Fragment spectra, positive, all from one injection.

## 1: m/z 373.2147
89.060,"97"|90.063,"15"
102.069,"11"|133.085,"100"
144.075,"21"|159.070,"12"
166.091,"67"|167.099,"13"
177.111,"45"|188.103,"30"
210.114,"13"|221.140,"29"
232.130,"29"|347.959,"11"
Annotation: Probably not a sample metabolite as such: magnesium adduct ion, MgC11H33N4O8+. Estimated probability 0.58. Retention 195 s.

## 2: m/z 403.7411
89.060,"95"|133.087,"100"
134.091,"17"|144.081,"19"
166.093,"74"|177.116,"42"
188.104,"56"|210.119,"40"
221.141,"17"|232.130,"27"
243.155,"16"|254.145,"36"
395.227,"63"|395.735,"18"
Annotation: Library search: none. Formula: undetermined. Small ions: 144.081 C10H10N+, 89.060 C4H9O2+. Often a marker: 89.060 (polyethylene glycol unit); isomers are possible. Retention 197 s.

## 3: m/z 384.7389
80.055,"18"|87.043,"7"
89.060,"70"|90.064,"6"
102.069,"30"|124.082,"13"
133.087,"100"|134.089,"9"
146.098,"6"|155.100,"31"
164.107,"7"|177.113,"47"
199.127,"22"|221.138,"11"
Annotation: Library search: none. Formula: undetermined. Small ions: 89.060 C4H9O2+, 87.043 C4H7O2+. Often a marker: 89.060 (polyethylene glycol unit); isomers are possible. Retention 197 s.

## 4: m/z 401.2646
89.060,"65" C4H9O2+|133.087,"100"
133.969,"12"|144.078,"18"
166.095,"14"|177.110,"17"
188.101,"21"|221.137,"25" C10H21O5+
251.077,"18"|254.145,"14"
384.233,"28"|384.740,"18"
392.749,"17"|399.210,"24"
Annotation: Ion formula probably C20H37N2O6+. A better scan would help confirm this. Estimated probability 0.86. Retention 197 s.

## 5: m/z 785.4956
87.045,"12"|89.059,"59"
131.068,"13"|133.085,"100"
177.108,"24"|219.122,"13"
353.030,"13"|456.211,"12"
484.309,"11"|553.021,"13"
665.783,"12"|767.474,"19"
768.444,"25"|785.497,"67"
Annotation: Ion formula probably C34H74NO18+. What was isolated is the M+1 isotope of that ion. Retention 198 s.

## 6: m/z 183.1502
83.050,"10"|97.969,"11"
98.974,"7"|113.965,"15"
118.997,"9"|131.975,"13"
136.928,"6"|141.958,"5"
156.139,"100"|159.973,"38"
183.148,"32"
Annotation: Ion formula probably C10H19N2O+. A better scan would help confirm this. Retention 199 s.

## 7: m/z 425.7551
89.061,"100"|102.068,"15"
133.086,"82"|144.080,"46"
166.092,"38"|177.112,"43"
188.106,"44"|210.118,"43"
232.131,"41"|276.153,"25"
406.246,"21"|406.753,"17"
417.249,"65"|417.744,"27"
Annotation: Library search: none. Formula: undetermined. Small ions: 144.080 C10H10N+, 89.061 C4H9O2+. Often a marker: 89.061 (polyethylene glycol unit); isomers are possible. Retention 200 s.

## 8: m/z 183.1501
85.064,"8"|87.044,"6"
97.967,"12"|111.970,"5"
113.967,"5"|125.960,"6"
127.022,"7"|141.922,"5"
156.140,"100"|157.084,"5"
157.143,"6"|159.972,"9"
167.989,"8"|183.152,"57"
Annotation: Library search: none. Formula: undetermined. Precursor loses HCN to 156.140. Retention 200 s.

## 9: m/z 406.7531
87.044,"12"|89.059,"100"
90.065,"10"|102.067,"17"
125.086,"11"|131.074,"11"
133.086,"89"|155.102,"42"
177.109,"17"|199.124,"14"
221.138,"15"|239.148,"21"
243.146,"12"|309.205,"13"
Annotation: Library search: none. Formula: undetermined. Small ions: 89.059 C4H9O2+, 87.044 C4H7O2+. Often a marker: 89.059 (polyethylene glycol unit); isomers are possible. Retention 201 s.

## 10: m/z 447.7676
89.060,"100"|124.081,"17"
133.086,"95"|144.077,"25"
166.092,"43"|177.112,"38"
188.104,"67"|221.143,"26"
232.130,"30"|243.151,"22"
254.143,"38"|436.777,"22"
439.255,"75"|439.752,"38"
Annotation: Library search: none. Formula: undetermined. Small ions: 89.060 C4H9O2+. Often a marker: 89.060 (polyethylene glycol unit); isomers are possible. Retention 203 s.

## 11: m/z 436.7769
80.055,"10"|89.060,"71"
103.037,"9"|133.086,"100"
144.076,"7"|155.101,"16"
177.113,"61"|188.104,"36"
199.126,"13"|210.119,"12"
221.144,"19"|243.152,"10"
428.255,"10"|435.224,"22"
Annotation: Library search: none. Formula: undetermined. Small ions: 144.076 C5H10N3O2+, 89.060 C4H9O2+. Often a marker: 89.060 (polyethylene glycol unit); isomers are possible. Retention 203 s.

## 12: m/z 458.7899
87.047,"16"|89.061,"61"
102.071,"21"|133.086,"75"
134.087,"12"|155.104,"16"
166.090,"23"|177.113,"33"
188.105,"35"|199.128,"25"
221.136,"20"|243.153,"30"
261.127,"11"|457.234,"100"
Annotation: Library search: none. Formula: undetermined. Small ions: 89.061 C4H9O2+. Often a marker: 89.061 (polyethylene glycol unit); isomers are possible. Retention 204 s.

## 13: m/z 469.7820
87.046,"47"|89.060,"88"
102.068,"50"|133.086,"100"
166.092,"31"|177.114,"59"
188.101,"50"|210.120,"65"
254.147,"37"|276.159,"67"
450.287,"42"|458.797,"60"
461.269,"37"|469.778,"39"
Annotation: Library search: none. Formula: undetermined. Small ions: 89.060 C4H9O2+. Often a marker: 89.060 (polyethylene glycol unit); isomers are possible. Retention 205 s.

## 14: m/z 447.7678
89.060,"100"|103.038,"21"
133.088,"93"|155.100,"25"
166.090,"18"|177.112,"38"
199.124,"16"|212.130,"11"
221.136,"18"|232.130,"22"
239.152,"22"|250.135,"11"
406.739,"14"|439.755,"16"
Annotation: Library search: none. Formula: undetermined. Small ions: 103.038 C4H7O3+, 89.060 C4H9O2+. Often a marker: 89.060 (polyethylene glycol unit); isomers are possible. Retention 205 s.

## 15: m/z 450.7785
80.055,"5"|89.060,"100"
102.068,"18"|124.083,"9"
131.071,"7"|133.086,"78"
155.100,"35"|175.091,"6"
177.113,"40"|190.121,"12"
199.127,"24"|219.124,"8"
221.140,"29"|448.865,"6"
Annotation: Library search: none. Formula: undetermined. Small ions: 131.071 C6H11O3+, 89.060 C4H9O2+. Often a marker: 89.060 (polyethylene glycol unit); isomers are possible. Retention 205 s.

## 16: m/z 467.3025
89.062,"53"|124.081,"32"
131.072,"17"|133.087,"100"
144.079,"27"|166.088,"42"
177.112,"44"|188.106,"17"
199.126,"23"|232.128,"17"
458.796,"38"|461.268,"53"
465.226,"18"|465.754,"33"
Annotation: Ion formula probably C26H43O7+. A better scan would help confirm this. Much of the strong signal is not assigned to this ion. Retention 205 s.

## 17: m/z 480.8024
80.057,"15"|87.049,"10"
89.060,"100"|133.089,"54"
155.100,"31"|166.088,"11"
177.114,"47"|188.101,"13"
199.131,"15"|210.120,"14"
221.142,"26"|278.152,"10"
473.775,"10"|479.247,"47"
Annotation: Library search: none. Formula: undetermined. Small ions: 89.060 C4H9O2+. Often a marker: 89.060 (polyethylene glycol unit); isomers are possible. Retention 207 s.

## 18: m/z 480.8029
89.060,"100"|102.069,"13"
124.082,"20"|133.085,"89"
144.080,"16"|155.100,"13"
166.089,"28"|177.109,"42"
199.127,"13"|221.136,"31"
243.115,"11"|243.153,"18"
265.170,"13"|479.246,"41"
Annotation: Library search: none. Formula: undetermined. Small ions: 144.080 C10H10N+, 89.060 C4H9O2+. Often a marker: 89.060 (polyethylene glycol unit); isomers are possible. Retention 208 s.

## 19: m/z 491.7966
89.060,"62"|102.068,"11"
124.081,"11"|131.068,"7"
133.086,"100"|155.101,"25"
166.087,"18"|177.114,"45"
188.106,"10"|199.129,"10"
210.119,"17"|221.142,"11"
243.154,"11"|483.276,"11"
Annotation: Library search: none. Formula: undetermined. Small ions: 89.060 C4H9O2+. Often a marker: 89.060 (polyethylene glycol unit); isomers are possible. Retention 210 s.

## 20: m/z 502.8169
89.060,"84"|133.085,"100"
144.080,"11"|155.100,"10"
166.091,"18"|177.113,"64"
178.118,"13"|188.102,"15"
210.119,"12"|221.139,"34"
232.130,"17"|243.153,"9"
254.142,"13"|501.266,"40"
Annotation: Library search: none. Formula: undetermined. Small ions: 144.080 C10H10N+, 89.060 C4H9O2+. Often a marker: 89.060 (polyethylene glycol unit); isomers are possible. Retention 210 s.

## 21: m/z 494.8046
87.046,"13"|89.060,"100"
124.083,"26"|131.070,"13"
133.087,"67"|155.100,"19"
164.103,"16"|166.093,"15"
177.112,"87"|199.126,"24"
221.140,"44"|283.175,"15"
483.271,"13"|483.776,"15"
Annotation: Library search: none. Formula: undetermined. Small ions: 89.060 C4H9O2+. Often a marker: 89.060 (polyethylene glycol unit); isomers are possible. Retention 211 s.

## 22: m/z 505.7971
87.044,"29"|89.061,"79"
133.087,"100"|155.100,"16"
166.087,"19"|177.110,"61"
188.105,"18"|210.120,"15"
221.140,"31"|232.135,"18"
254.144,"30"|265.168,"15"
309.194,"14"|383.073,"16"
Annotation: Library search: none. Formula: undetermined. Small ions: 166.087 C9H12NO2+, 87.044 C4H7O2+. Retention 212 s.

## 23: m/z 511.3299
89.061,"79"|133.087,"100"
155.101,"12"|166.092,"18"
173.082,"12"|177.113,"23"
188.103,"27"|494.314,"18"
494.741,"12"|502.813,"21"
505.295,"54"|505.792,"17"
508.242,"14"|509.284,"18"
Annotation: Ion formula probably C28H47O8+. A better scan would help confirm this. Retention 212 s.

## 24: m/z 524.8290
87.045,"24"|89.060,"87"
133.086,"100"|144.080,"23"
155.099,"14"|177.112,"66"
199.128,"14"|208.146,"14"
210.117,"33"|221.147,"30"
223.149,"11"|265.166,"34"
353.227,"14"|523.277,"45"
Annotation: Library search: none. Formula: undetermined. Small ions: 144.080 C10H10N+, 89.060 C4H9O2+. Often a marker: 89.060 (polyethylene glycol unit); isomers are possible. Retention 212 s.

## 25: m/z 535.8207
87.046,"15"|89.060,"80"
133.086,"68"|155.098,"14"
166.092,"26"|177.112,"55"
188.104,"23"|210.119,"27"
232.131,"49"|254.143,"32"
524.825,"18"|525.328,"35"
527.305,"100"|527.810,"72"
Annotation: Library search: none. Formula: undetermined. Small ions: 89.060 C4H9O2+. Often a marker: 89.060 (polyethylene glycol unit); isomers are possible. Retention 213 s.

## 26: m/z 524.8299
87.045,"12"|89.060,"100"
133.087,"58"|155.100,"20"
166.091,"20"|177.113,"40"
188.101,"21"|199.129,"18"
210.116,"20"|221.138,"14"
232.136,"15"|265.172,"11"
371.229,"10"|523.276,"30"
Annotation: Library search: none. Formula: undetermined. Small ions: 89.060 C4H9O2+, 87.045 C4H7O2+. Often a marker: 89.060 (polyethylene glycol unit); isomers are possible. Retention 213 s.

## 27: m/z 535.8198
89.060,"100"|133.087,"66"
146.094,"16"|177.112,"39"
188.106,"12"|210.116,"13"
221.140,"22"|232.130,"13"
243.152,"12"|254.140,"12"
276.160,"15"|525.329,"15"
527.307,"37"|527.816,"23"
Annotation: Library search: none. Formula: undetermined. Small ions: 89.060 C4H9O2+. Often a marker: 89.060 (polyethylene glycol unit); isomers are possible. Retention 214 s.

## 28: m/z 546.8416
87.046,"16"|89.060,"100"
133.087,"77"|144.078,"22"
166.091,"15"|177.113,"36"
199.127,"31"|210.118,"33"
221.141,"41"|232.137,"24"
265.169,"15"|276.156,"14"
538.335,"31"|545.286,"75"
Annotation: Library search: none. Formula: undetermined. Small ions: 89.060 C4H9O2+. Often a marker: 89.060 (polyethylene glycol unit); isomers are possible. Retention 215 s.

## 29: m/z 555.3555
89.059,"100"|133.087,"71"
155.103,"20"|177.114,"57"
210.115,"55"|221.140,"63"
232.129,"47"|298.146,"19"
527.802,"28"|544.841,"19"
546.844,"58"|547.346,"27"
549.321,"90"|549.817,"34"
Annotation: Ion formula probably C30H51O9+. A better scan would help confirm this. Much of the strong signal is not assigned to this ion. Retention 215 s.

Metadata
Organism or sample type: Homo sapiens
MS platform: maXis
Study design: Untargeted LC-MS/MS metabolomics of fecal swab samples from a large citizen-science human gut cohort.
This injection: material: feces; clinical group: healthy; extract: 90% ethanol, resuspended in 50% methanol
Dataset: AmericanGut3K dataset
Repository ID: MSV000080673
